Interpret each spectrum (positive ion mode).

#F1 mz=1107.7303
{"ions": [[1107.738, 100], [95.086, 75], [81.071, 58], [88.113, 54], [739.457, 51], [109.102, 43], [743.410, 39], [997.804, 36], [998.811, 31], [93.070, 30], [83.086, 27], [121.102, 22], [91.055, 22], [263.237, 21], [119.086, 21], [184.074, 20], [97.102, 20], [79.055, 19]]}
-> Fragments with one fitting formula: 121.102 C9H13+, 119.086 C9H11+, 109.102 C8H13+, 97.102 C7H13+, 95.086 C7H11+, 93.070 C7H9+, 91.055 C7H7+, 88.113 C5H14N+, 83.086 C6H11+, 81.071 C6H9+, 79.055 C6H7+. Commonly read as 91.055 (benzyl or tropylium), though other structures fit. Elutes at 15.4 min.

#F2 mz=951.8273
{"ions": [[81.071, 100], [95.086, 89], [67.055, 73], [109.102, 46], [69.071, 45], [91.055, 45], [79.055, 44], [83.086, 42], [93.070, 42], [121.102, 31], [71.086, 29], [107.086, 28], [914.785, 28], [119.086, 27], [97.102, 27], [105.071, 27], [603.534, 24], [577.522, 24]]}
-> Fragments with one fitting formula: 121.102 C9H13+, 119.086 C9H11+, 109.102 C8H13+, 107.086 C8H11+, 105.071 C8H9+, 97.102 C7H13+, 95.086 C7H11+, 93.070 C7H9+, 91.055 C7H7+, 83.086 C6H11+, 81.071 C6H9+, 79.055 C6H7+, 71.086 C5H11+, 69.071 C5H9+, 67.055 C5H7+. Commonly read as 91.055 (benzyl or tropylium), though other structures fit. Elutes at 16.4 min.

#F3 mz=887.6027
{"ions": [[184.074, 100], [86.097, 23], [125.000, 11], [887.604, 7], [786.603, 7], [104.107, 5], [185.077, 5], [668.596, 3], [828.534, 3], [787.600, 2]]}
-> Fragments with one fitting formula: 104.107 C5H14NO+, 86.097 C5H12N+. Elutes at 13.0 min.

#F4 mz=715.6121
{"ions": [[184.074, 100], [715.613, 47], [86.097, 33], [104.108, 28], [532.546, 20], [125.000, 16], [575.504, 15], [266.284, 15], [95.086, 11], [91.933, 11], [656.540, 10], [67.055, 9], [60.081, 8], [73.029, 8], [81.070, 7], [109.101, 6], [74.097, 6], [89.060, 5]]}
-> Ion C41H84N2O5P+, likely [M+H-H2O]+ of C41H85N2O6P; structure open. (p = 0.83). Elutes at 12.9 min.
Peaks:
- 715.613 C41H84N2O5P+ (precursor)
- 656.540 C38H75NO5P+ (C3H9N lost)
- 532.546 C36H70NO+
- 266.284 C18H36N+
- 125.000 C2H6O4P+
- 109.101 C8H13+
- 104.108 C5H14NO+
- 95.086 C7H11+
- 86.097 C5H12N+
- 81.070 C6H9+
- 74.097 C4H12N+
- 73.029 C3H5O2+
- 67.055 C5H7+
- 60.081 C3H10N+

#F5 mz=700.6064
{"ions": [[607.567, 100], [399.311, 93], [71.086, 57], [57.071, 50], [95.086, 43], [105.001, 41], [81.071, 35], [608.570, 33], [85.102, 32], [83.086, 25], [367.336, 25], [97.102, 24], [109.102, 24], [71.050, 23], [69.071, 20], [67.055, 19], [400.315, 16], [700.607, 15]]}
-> Best ion formula, uncertain: C41H82NO7+. Elutes at 15.1 min.
Peaks:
- 700.607 C41H82NO7+ (precursor)
- 607.567 C39H75O4+ (C2H7NO3 lost)
- 399.311 C23H43O5+
- 367.336 C27H43+
- 109.102 C8H13+
- 97.102 C7H13+
- 95.086 C7H11+
- 85.102 C6H13+
- 83.086 C6H11+
- 81.071 C6H9+
- 71.086 C5H11+
- 71.050 C4H7O+
- 69.071 C5H9+
- 67.055 C5H7+
- 57.071 C4H9+

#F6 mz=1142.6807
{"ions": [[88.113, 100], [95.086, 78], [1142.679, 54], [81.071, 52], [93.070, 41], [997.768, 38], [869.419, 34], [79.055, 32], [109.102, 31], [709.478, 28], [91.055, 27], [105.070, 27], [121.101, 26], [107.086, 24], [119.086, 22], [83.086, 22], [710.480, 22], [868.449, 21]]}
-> Fragments with one fitting formula: 121.101 C9H13+, 119.086 C9H11+, 109.102 C8H13+, 107.086 C8H11+, 105.070 C8H9+, 95.086 C7H11+, 93.070 C7H9+, 91.055 C7H7+, 88.113 C5H14N+, 83.086 C6H11+, 81.071 C6H9+, 79.055 C6H7+. Commonly read as 91.055 (benzyl or tropylium), though other structures fit. Elutes at 14.5 min.

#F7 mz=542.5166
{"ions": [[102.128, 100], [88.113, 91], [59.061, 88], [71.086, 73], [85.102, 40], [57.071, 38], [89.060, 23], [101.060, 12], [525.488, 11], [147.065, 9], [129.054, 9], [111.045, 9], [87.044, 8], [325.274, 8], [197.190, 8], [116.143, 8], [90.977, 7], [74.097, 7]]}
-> Fragments with one fitting formula: 116.143 C7H18N+, 102.128 C6H16N+, 89.060 C4H9O2+, 88.113 C5H14N+, 87.044 C4H7O2+, 85.102 C6H13+, 74.097 C4H12N+, 71.086 C5H11+, 59.061 C2H7N2+, 57.071 C4H9+. Commonly read as 89.060 (polyethylene glycol unit), though other structures fit. Elutes at 17.9 min.

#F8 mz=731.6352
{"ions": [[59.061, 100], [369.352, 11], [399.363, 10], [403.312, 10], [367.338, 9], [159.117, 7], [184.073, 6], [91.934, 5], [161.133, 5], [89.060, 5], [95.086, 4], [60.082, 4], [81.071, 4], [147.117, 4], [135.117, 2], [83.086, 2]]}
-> Fragments with one fitting formula: 159.117 C12H15+, 59.061 C2H7N2+. Elutes at 16.8 min.

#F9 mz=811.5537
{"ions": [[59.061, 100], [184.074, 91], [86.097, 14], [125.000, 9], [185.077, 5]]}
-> Fragments with one fitting formula: 86.097 C5H12N+, 59.061 C2H7N2+. Elutes at 11.9 min.

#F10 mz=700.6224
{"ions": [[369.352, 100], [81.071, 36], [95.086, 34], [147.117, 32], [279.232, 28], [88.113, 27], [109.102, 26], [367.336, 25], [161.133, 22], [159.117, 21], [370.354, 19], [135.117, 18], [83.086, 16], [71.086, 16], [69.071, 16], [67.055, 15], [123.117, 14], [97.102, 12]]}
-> Best ion formula, uncertain: C45H82NO4+. (p = 0.80). Elutes at 14.7 min.
Peaks:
- 369.352 C27H45+
- 367.336 C27H43+
- 279.232 C18H31O2+
- 161.133 C12H17+
- 159.117 C12H15+
- 147.117 C11H15+
- 135.117 C10H15+
- 123.117 C9H15+
- 109.102 C8H13+
- 97.102 C7H13+
- 95.086 C7H11+
- 83.086 C6H11+
- 81.071 C6H9+
- 71.086 C5H11+
- 69.071 C5H9+
- 67.055 C5H7+

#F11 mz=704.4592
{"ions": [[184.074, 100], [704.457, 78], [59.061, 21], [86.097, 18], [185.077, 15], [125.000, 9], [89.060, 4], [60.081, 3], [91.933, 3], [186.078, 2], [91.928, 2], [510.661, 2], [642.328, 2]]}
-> Fragments with one fitting formula: 86.097 C5H12N+, 59.061 C2H7N2+. Elutes at 11.3 min.

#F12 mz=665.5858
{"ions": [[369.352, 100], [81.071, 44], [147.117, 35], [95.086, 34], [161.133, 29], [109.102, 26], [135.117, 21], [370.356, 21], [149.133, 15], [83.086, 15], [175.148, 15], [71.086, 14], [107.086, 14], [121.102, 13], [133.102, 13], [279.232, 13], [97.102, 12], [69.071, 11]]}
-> Ion C45H77O3+, likely [M+H]+ of C45H76O3; structure open. Likely class: Steroids and steroid derivatives. (p = 0.93). Elutes at 15.8 min.
Peaks:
- 369.352 C27H45+
- 279.232 C18H31O2+
- 175.148 C13H19+
- 161.133 C12H17+
- 149.133 C11H17+
- 147.117 C11H15+
- 135.117 C10H15+
- 133.102 C10H13+
- 121.102 C9H13+
- 109.102 C8H13+
- 107.086 C8H11+
- 97.102 C7H13+
- 95.086 C7H11+
- 83.086 C6H11+
- 81.071 C6H9+
- 71.086 C5H11+
- 69.071 C5H9+

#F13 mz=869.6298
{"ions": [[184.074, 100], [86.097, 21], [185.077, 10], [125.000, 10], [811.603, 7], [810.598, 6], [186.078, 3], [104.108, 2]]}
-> A weak lead: PC 40:5;O, C48H86NO9P, [M+NH4]+. (p = 0.55). Elutes at 12.6 min.
Peaks:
- 811.603 C45H84N2O8P+ (C3H6O lost)
- 125.000 C2H6O4P+
- 86.097 C5H12N+

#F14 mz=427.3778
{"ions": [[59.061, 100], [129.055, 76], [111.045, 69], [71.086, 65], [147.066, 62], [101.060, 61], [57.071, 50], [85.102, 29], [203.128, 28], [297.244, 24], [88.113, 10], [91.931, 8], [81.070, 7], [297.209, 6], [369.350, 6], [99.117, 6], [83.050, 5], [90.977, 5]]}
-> Fragments with one fitting formula: 99.117 C7H15+, 88.113 C5H14N+, 85.102 C6H13+, 81.070 C6H9+, 71.086 C5H11+, 59.061 C2H7N2+, 57.071 C4H9+. Elutes at 16.8 min.

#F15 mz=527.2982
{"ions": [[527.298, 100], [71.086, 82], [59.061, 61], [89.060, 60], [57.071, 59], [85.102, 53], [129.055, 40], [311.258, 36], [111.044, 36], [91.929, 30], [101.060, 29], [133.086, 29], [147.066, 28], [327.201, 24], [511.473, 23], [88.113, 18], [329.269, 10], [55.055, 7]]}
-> Fragments with one fitting formula: 89.060 C4H9O2+, 88.113 C5H14N+, 85.102 C6H13+, 71.086 C5H11+, 59.061 C2H7N2+, 57.071 C4H9+, 55.055 C4H7+. Commonly read as 89.060 (polyethylene glycol unit), though other structures fit. Elutes at 7.1 min.

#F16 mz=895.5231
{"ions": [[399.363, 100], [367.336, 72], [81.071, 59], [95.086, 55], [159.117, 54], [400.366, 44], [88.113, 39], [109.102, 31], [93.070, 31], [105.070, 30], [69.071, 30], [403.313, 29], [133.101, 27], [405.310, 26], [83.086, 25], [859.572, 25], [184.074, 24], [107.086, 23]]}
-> Fragments with one fitting formula: 159.117 C12H15+, 133.101 C10H13+, 109.102 C8H13+, 107.086 C8H11+, 105.070 C8H9+, 95.086 C7H11+, 93.070 C7H9+, 88.113 C5H14N+, 83.086 C6H11+, 81.071 C6H9+, 69.071 C5H9+. Elutes at 15.4 min.

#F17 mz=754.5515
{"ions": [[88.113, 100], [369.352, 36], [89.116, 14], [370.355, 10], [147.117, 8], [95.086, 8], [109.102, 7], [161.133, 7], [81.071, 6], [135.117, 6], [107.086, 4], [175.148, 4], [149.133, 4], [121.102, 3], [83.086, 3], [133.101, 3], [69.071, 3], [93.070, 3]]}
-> Fragments with one fitting formula: 147.117 C11H15+, 135.117 C10H15+, 109.102 C8H13+, 95.086 C7H11+, 88.113 C5H14N+, 81.071 C6H9+. Elutes at 15.7 min.

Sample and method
Source: Homo sapiens
Mass spectrometer: Q-Exactive
Preparation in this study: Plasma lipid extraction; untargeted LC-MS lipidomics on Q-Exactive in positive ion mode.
Method: positive mode LC-MS, Q-Exactive
Clinical group: normal control
Material: plasma
Project: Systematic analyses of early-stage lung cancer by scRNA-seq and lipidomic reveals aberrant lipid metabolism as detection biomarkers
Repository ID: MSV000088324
